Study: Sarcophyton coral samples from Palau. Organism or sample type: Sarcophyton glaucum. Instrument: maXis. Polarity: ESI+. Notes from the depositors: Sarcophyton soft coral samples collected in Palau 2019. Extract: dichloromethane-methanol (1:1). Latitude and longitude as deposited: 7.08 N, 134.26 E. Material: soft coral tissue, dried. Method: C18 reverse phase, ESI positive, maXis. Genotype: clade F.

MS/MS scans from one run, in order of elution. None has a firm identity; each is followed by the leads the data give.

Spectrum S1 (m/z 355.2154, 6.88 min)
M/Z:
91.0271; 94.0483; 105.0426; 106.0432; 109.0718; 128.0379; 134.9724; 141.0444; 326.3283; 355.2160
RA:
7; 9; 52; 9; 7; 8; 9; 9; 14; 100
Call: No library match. No confident formula. Small ions: 141.0444 C9H5N2+.

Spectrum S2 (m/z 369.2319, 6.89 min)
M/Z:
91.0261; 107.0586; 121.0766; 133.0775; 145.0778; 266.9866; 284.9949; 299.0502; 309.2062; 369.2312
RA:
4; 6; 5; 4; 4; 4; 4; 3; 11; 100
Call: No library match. No confident formula. Small ions: 121.0766 C7H9N2+.

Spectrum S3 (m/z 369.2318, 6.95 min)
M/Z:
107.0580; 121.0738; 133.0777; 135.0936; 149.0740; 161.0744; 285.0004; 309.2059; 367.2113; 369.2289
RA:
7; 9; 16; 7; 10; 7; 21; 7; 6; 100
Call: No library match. No confident formula.
